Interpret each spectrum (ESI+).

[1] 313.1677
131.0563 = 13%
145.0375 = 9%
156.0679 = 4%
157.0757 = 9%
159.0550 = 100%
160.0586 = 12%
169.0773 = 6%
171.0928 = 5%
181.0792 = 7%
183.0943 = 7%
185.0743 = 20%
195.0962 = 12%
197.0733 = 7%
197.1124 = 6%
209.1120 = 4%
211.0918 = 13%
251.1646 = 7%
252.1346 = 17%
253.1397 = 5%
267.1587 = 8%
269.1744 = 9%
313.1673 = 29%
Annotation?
Low-mass fragments fit 157.0757 C10H9N2+. Candidate ion formulas, none certain: C15H26N2O3P+ (31% of fragment height). Elutes at 4.0 min.

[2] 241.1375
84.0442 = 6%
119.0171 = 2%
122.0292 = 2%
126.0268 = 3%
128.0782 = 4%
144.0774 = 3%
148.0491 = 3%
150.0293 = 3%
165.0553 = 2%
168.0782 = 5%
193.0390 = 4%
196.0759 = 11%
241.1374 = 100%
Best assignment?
Low-mass fragments fit 84.0442 C4H6NO+. Commonly read as 84.0442 (glutamate or glutamine fragment), though other structures fit. Elutes at 0.4 min.

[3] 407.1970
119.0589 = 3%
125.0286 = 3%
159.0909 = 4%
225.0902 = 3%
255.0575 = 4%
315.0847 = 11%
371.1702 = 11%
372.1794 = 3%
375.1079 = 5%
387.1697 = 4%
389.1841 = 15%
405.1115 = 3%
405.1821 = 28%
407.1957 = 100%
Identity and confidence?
Best ion formula, uncertain: C24H27N2O4+. Elutes at 2.8 min.

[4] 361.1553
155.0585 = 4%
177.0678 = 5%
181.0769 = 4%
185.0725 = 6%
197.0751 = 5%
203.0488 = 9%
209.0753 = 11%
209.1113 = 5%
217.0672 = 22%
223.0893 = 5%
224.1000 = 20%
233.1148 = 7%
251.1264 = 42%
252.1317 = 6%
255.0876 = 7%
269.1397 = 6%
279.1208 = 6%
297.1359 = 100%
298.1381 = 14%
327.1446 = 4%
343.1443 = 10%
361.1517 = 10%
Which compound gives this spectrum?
C19H22FN2O4+; most likely C19H21FN2O4 as [M+H]+. No structure assigned. A better scan would help confirm this. Confidence 0.78. Elutes at 3.3 min.
Peak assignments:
- 361.1517 = C19H22FN2O4+ precursor
- 343.1443 = C19H20FN2O3+
- 297.1359 = C18H19NO3+•
- 224.1000 = C16H13F+•
- 209.0753 = C15H10F+
- 197.0751 = C14H10F+
- 185.0725 = C8H10FN2O2+
- 177.0678 = C6H10FN2O3+
Structure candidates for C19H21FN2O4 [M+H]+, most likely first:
- nadifloxacin, CC1CCc2c(N3CCC(O)CC3)c(F)cc3c(=O)c(C(=O)O)cn1c23 (0.25)
- CC1C(=O)Cc2c(N3CCC(O)CC3)c(F)cc3c2N1C=CC3C(=O)O (0.05)
- something else (0.70)

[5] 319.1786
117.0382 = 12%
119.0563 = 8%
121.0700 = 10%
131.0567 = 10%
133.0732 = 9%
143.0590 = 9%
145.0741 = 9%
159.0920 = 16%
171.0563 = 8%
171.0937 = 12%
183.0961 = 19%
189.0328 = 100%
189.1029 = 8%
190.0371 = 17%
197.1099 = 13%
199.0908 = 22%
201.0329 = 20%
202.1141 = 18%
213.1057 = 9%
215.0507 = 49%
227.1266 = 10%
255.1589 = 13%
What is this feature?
Low-mass fragments fit 159.0920 C10H11N2+. Commonly read as 159.0920 (tryptophan immonium), though other structures fit. Elutes at 3.8 min.

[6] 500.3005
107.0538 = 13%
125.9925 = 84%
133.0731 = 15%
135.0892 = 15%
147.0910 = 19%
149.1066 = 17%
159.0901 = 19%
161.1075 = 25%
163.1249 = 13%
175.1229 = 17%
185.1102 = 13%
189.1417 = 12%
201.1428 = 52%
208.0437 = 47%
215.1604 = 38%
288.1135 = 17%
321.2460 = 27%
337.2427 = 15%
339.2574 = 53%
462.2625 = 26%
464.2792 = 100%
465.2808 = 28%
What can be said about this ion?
Losses from the precursor: 2 H2O to 464.2792. Low-mass fragments fit 161.1075 C10H13N2+. Elutes at 3.9 min.

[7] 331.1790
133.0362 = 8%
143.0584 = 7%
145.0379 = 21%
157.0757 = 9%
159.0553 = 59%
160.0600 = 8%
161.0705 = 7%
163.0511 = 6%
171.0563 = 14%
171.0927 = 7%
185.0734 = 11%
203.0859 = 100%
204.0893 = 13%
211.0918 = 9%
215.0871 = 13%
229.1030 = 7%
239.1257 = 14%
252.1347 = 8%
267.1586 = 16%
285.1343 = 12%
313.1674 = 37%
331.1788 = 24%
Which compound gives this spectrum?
Losses from the precursor: H2O to 313.1674. Candidate ion formulas, none certain: C15H28N2O4P+ (49% of fragment height); C20H24N2NaO+ (46% of fragment height). If right, neutral C15H27N2O4P, [M+H]+. Assuming C15H28N2O4P+: assigned ions: 313.1674 C15H26N2O3P+, 161.0705 C9H9N2O+, 159.0553 C9H7N2O+, 157.0757 C10H9N2+, 143.0584 C2H12N2O3P+. Elutes at 4.0 min.

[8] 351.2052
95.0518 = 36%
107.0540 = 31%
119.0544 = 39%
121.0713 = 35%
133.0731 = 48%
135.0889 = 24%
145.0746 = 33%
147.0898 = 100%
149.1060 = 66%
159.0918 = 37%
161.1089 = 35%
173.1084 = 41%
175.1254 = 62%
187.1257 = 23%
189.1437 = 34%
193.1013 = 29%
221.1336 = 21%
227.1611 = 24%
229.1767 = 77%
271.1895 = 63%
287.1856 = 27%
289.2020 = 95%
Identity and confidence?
Best ion formula, uncertain: C22H27N2O2+. Much of the strong signal is not assigned to this ion. Elutes at 4.1 min.

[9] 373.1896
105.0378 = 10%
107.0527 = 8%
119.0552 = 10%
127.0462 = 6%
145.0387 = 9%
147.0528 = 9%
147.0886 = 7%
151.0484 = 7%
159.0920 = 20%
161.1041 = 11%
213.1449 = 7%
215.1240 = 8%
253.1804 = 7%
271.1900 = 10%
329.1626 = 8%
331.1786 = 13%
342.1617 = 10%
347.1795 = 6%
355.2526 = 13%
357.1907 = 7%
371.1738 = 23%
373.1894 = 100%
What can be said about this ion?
Best ion formula, uncertain: C22H26N2NaO2+. Another ion of the same compound would help confirm this. Elutes at 3.9 min.

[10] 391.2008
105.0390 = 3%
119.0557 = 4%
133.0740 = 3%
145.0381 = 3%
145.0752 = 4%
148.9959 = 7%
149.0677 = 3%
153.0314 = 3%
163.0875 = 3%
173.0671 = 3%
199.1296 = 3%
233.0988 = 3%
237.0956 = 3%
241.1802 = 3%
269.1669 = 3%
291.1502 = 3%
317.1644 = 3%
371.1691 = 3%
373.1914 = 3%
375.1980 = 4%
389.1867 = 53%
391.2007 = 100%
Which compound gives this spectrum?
Best ion formula, uncertain: C24H27N2O3+. A better scan would help confirm this. Elutes at 3.4 min.

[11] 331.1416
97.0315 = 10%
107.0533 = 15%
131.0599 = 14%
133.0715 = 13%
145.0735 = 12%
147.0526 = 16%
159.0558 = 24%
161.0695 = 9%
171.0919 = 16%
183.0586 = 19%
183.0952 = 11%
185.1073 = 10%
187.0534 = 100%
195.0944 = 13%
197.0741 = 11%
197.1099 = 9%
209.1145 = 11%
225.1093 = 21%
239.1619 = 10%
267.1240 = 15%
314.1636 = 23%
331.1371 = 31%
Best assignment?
Losses from the precursor: CH2O2 + H2O to 267.1240. Low-mass fragments fit 171.0919 C11H11N2+, 131.0599 C8H7N2+. Elutes at 3.3 min.

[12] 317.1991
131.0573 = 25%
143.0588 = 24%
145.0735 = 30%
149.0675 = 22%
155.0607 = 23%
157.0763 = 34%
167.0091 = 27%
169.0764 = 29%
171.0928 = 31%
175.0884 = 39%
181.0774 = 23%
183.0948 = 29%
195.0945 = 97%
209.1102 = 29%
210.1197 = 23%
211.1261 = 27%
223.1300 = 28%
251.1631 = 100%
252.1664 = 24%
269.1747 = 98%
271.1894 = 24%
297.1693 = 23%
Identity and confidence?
Low-mass fragments fit 169.0764 C11H9N2+, 157.0763 C10H9N2+, 155.0607 C10H7N2+. Elutes at 4.0 min.

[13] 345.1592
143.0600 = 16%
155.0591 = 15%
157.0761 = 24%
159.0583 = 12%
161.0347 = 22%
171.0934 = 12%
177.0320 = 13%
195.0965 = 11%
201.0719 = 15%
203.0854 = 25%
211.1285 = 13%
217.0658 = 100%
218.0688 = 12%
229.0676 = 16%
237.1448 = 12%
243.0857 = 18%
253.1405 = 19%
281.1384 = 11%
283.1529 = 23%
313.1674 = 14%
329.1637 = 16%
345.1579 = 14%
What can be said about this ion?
Low-mass fragments fit 157.0761 C10H9N2+, 143.0600 C9H7N2+. Elutes at 4.0 min.

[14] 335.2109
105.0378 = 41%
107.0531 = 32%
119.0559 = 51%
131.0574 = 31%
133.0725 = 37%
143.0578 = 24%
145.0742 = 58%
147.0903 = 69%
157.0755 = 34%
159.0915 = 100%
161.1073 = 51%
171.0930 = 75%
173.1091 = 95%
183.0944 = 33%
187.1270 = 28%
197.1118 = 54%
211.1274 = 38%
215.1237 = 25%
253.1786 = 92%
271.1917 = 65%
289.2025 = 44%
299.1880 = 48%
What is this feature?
Losses from the precursor: 2 H2O to 299.1880. Low-mass fragments fit 161.1073 C10H13N2+, 159.0915 C10H11N2+, 157.0755 C10H9N2+. Commonly read as 159.0915 (tryptophan immonium), though other structures fit. Elutes at 4.0 min.

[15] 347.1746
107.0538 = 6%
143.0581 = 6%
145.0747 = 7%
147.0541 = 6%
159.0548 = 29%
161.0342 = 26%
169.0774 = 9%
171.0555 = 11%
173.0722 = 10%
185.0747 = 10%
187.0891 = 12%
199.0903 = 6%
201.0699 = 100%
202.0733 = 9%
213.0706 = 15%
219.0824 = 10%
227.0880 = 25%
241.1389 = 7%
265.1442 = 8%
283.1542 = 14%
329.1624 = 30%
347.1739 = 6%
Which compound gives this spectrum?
Losses from the precursor: H2O to 329.1624. Low-mass fragments fit 161.0342 C8H5N2O2+, 159.0548 C9H7N2O+. Elutes at 3.5 min.

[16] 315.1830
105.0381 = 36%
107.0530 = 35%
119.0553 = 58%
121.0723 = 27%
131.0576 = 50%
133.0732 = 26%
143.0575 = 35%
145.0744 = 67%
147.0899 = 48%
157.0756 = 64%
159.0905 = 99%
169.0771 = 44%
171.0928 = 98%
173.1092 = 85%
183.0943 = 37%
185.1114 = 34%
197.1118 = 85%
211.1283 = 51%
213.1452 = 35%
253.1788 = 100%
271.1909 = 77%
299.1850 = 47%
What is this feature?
Low-mass fragments fit 157.0756 C10H9N2+. Elutes at 3.9 min.

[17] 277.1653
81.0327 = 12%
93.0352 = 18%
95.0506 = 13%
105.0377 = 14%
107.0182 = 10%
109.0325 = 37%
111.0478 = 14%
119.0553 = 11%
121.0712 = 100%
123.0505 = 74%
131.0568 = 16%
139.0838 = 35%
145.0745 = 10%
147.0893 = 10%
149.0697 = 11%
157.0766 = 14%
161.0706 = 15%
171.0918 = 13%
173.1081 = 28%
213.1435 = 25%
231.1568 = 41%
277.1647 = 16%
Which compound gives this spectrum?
Low-mass fragments fit 171.0918 C11H11N2+, 161.0706 C9H9N2O+. Elutes at 4.0 min.

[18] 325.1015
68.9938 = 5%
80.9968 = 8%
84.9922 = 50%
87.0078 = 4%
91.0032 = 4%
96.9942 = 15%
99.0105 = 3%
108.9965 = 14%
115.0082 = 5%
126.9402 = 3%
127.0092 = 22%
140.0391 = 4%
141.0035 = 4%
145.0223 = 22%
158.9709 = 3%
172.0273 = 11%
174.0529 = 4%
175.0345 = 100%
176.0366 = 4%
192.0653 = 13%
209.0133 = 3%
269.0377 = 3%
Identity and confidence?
Candidate ion formulas, none certain: C12H18N2NaO7+ (63% of fragment height). Elutes at 0.3 min.

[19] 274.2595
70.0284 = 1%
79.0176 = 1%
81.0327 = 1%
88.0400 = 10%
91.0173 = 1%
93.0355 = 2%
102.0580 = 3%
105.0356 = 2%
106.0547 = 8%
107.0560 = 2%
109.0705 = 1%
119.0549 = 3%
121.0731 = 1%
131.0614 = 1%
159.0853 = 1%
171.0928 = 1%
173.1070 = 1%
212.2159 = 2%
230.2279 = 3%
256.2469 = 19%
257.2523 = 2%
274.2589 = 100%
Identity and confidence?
Low-mass fragments fit 70.0284 C3H4NO+. Elutes at 4.2 min.

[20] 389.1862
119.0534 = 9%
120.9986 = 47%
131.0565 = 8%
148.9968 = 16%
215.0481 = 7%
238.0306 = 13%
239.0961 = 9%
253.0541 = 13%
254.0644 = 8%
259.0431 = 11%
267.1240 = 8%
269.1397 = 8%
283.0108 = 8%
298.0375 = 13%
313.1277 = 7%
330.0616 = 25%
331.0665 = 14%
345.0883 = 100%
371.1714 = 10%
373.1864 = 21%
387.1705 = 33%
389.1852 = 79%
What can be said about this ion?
Best ion formula, uncertain: C24H25N2O3+. A better scan would help confirm this. Much of the strong signal is not assigned to this ion. Elutes at 3.4 min.

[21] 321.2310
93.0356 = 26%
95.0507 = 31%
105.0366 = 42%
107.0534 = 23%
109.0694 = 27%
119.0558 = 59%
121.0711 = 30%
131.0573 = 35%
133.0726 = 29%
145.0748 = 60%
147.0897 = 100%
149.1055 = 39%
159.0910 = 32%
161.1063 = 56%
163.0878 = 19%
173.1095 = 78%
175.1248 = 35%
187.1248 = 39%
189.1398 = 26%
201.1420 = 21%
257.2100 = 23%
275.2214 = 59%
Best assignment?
Unassigned. Elutes at 4.0 min.

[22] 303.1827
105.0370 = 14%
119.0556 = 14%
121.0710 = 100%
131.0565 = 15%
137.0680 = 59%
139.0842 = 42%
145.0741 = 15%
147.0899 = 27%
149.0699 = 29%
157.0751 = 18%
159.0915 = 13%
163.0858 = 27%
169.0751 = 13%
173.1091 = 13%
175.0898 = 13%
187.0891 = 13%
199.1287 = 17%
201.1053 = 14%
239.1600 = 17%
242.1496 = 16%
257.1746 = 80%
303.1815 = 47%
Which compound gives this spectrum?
Low-mass fragments fit 159.0915 C10H11N2+. Elutes at 4.6 min.

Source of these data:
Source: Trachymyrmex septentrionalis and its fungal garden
Instrument: impact HD
This injection: material: fungus garden; extract: dichloromethane:methanol 2:1; latitude and longitude as deposited: 39.87 N, 74.53 W
Data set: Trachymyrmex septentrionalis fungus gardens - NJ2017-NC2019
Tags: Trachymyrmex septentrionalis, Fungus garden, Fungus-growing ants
